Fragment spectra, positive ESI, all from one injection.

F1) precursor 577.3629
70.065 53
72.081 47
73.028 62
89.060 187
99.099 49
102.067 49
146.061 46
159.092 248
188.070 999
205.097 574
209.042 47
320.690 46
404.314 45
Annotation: [M+H]+ of C35H48N2O5; a weak lead is CC(CCC(=O)NC(Cc1c[nH]c2ccccc12)C(=O)O)C1CCC2C3C(=O)CC4CC(O)CCC4(C)C3CCC12C or something close to it. Class: Steroids and steroid derivatives. Confidence 0.51. RT 333 s.
Structure candidates for C35H48N2O5 [M+H]+, most likely first: CC(CCC(=O)NC(Cc1c[nH]c2ccccc12)C(=O)O)C1CCC2C3C(=O)CC4CC(O)CCC4(C)C3CCC12C: 24%; CC(CCC(=O)NC(Cc1c[nH]c2ccccc12)C(=O)O)C1CCC2C3CCC4CC(=O)CCC4(C)C3CC(O)C12C (in silico): 3%; something else: 73%
Peak assignments: m/z 70.065 C4H8N+; m/z 72.081 C4H10N+; m/z 73.028 C3H5O2+; m/z 159.092 C10H11N2+; m/z 188.070 C11H10NO2+; m/z 205.097 C11H13N2O2+; m/z 404.314 C25H42NO3+

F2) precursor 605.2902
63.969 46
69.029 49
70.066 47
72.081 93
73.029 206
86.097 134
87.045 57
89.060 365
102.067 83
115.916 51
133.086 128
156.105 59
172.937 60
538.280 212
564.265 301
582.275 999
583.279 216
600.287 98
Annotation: Low-mass fragments fit 133.086 C6H13O3+, 89.060 C4H9O2+, 87.045 C4H7O2+, 86.097 C5H12N+, 73.029 C3H5O2+, 72.081 C4H10N+. Often a marker: 89.060 (polyethylene glycol unit); isomers are possible. RT 333 s.

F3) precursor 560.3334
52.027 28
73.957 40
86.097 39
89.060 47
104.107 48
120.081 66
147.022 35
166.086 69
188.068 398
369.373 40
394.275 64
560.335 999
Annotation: Tentative composition C33H47NNaO5+. Confidence 0.72. RT 338 s.
Structure candidates for C33H47NO5 [M+Na]+, most likely first: 7-oxophenylalaninolithocholic acid, CC(CCC(=O)NC(Cc1ccccc1)C(=O)O)C1CCC2C3C(=O)CC4CC(O)CCC4(C)C3CCC12C: 22%; something else: 78%
Peak assignments: m/z 86.097 C5H12N+; m/z 104.107 C5H14NO+; m/z 120.081 C8H10N+; m/z 166.086 C9H12NO2+; m/z 188.068 C9H11NNaO2+; m/z 394.275 C26H36NO2+; m/z 560.335 C33H47NNaO5+ precursor

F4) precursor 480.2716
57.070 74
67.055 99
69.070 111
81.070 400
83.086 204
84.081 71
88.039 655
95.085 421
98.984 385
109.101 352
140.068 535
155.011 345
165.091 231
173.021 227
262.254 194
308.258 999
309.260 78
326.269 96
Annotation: Tentative composition C22H43NO8P+. Class: Glycerophospholipids. Confidence 0.68. RT 352 s.
Peak assignments: m/z 57.070 C4H9+; m/z 67.055 C5H7+; m/z 69.070 C5H9+; m/z 81.070 C6H9+; m/z 83.086 C6H11+; m/z 84.081 C5H10N+; m/z 88.039 C3H6NO2+; m/z 95.085 C7H11+; m/z 98.984 H4O4P+; m/z 109.101 C8H13+; m/z 155.011 C3H8O5P+; m/z 165.091 C10H13O2+; m/z 173.021 C3H10O6P+; m/z 262.254 C18H32N+; m/z 308.258 C19H34NO2+; m/z 326.269 C19H36NO3+

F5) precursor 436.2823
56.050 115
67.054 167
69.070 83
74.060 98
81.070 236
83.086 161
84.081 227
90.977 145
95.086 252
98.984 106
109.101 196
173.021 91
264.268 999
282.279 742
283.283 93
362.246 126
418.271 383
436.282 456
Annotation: Likely the lipid LPE O-16:2 (C21H42NO6P, [M+H]+). Confidence 0.74. RT 357 s.
Peak assignments: m/z 56.050 C3H6N+; m/z 67.054 C5H7+; m/z 69.070 C5H9+; m/z 74.060 C3H8NO+; m/z 81.070 C6H9+; m/z 83.086 C6H11+; m/z 84.081 C5H10N+; m/z 95.086 C7H11+; m/z 98.984 H4O4P+; m/z 109.101 C8H13+; m/z 173.021 C3H10O6P+; m/z 264.268 C18H34N+; m/z 282.279 C18H36NO+; m/z 362.246 C18H37NO4P+ (loss of C3H6O2); m/z 418.271 C21H41NO5P+ (loss of H2O); m/z 436.282 C21H43NO6P+ precursor

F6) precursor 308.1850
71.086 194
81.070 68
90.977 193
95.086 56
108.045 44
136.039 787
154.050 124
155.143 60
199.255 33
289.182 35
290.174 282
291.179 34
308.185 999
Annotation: [M+H]+ of C17H25NO4; best candidate, uncertain: 5-(decanoylamino)-2-hydroxybenzoic acid, CCCCCCCCCC(=O)Nc1ccc(O)c(C(=O)O)c1. Class: Benzene and substituted derivatives. Confidence 0.69. RT 357 s.
Structure candidates for C17H25NO4 [M+H]+, most likely first: 5-(decanoylamino)-2-hydroxybenzoic acid, CCCCCCCCCC(=O)Nc1ccc(O)c(C(=O)O)c1: 69%; something else: 31%
Peak assignments: m/z 71.086 C5H11+; m/z 81.070 C6H9+; m/z 95.086 C7H11+; m/z 108.045 C6H6NO+; m/z 136.039 C7H6NO2+; m/z 154.050 C7H8NO3+; m/z 155.143 C10H19O+; m/z 290.174 C17H24NO3+ (loss of H2O); m/z 308.185 C17H26NO4+ precursor

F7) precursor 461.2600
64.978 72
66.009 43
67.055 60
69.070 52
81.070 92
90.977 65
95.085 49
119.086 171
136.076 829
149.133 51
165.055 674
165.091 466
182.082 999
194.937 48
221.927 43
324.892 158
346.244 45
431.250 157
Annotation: Neutral losses: CH2O to 431.250. Low-mass fragments fit 165.091 C10H13O2+, 136.076 C8H10NO+, 119.086 C9H11+, 81.070 C6H9+, 69.070 C5H9+, 67.055 C5H7+. Often a marker: 136.076 (tyrosine immonium); isomers are possible. RT 360 s.

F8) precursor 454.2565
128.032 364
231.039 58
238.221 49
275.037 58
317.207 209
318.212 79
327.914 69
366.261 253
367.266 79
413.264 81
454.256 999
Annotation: Composition C25H37NNaO5+; not identified further. This ion alone may not settle the call. RT 373 s.

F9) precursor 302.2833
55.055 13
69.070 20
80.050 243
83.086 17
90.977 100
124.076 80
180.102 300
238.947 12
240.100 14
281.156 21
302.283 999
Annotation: Low-mass fragments fit 83.086 C6H11+, 80.050 C5H6N+, 69.070 C5H9+. RT 382 s.

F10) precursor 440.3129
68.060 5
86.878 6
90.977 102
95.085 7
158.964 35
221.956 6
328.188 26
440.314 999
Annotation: Composition C26H43NNaO3+; not identified further. This ion alone may not settle the call. RT 385 s.

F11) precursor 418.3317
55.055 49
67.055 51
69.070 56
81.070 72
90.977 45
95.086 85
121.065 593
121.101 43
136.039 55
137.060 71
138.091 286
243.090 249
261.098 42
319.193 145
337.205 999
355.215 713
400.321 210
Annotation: C26H44NO3+; most likely C26H43NO3 as [M+H]+. No structure assigned. Much of the strong signal is not assigned to this ion. RT 387 s.

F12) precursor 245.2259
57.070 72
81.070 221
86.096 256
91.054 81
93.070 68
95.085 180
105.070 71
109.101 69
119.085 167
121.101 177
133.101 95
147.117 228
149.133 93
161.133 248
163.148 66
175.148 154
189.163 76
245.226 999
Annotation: Neutral losses: C4H8 to 189.163. Low-mass fragments fit 163.148 C12H19+, 161.133 C12H17+, 149.133 C11H17+, 147.117 C11H15+, 133.101 C10H13+, 121.101 C9H13+, 119.085 C9H11+, 109.101 C8H13+, 105.070 C8H9+, 95.085 C7H11+, 93.070 C7H9+, 91.054 C7H7+, 81.070 C6H9+, 57.070 C4H9+. Often a marker: 91.054 (benzyl or tropylium); isomers are possible. RT 388 s.

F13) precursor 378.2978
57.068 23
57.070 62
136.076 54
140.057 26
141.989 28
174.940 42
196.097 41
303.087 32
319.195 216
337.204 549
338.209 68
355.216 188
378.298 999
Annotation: Low-mass fragments fit 136.076 C8H10NO+, 57.070 C4H9+. RT 391 s.

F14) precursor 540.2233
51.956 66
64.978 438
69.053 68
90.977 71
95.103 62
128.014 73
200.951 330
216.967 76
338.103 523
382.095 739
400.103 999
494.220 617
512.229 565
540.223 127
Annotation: Candidate ion formulas, none certain: C24H39NNaO9S+ 0.14. Neutral losses: CO to 512.229, CH2O2 to 494.220. RT 391 s.

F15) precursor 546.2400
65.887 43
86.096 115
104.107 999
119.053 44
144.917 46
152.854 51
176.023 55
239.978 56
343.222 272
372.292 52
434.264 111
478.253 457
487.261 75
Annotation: Low-mass fragments fit 104.107 C5H14NO+, 86.096 C5H12N+. Often a marker: 104.107 (choline); isomers are possible. RT 393 s.

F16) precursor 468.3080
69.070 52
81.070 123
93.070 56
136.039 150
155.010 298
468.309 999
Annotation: Tentative composition C22H47NO7P+. Confidence 0.55. RT 397 s.
Peak assignments: m/z 69.070 C5H9+; m/z 81.070 C6H9+; m/z 93.070 C7H9+; m/z 136.039 C7H6NO2+; m/z 155.010 C3H8O5P+; m/z 468.309 C22H47NO7P+ precursor

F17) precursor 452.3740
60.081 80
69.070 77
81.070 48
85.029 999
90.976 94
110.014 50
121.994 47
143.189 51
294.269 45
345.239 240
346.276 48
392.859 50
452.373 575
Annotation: Composition C27H50NO4+; not identified further. Class: Fatty Acyls. This scan alone may not settle the call. Confidence 0.97. RT 408 s.
Peak assignments: m/z 60.081 C3H10N+; m/z 69.070 C5H9+; m/z 81.070 C6H9+; m/z 85.029 C4H5O2+; m/z 452.373 C27H50NO4+ precursor

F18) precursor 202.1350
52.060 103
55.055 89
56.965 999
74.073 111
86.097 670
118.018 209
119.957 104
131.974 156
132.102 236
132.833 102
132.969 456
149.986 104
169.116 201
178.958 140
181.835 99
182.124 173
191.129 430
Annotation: Low-mass fragments fit 86.097 C5H12N+, 55.055 C4H7+. Often a marker: 86.097 (leucine or isoleucine immonium); isomers are possible. RT 412 s.

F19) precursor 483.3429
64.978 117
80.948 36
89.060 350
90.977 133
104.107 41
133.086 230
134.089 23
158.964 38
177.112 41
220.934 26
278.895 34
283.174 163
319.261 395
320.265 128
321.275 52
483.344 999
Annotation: Low-mass fragments fit 133.086 C6H13O3+, 104.107 C5H14NO+, 89.060 C4H9O2+. Often a marker: 133.086 (polyethylene glycol unit), 89.060 (polyethylene glycol unit); isomers are possible. RT 430 s.

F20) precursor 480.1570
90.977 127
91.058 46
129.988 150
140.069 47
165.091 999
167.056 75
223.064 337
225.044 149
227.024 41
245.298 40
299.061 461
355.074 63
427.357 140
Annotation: Likely metal adduct ion. Confidence 0.97. RT 443 s.

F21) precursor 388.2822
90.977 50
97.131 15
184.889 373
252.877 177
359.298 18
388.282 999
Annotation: Composition C22H39NNaO3+; not identified further. This ion alone may not settle the call. RT 449 s.

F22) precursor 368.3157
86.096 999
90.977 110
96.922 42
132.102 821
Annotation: Likely the lipid FA 16:1 amide of leucine (C22H41NO3, [M+H]+). Confidence 0.73. RT 451 s.
Peak assignments: m/z 86.096 C5H12N+; m/z 132.102 C6H14NO2+

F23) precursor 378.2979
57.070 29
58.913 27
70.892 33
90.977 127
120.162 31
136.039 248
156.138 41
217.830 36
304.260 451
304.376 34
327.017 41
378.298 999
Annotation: Low-mass fragments fit 156.138 C9H18NO+, 57.070 C4H9+. RT 454 s.

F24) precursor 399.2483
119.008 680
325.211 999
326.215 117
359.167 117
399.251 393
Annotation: No confident match or formula. RT 459 s.

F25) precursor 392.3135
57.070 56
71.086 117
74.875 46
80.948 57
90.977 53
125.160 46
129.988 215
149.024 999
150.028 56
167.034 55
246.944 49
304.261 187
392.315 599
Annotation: Tentative composition C22H43NNaO3+. This ion alone may not settle the call. RT 472 s.

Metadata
Source: Homo sapiens
MS platform: Q Exactive
Preparation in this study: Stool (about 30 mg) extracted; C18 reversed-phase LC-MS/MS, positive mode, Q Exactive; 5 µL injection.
Run details: method: C18 reversed-phase, positive mode, Q Exactive; material: feces; clinical group: inflammatory bowel disease
Project: SEED - Hyperbaric
Tags: stool
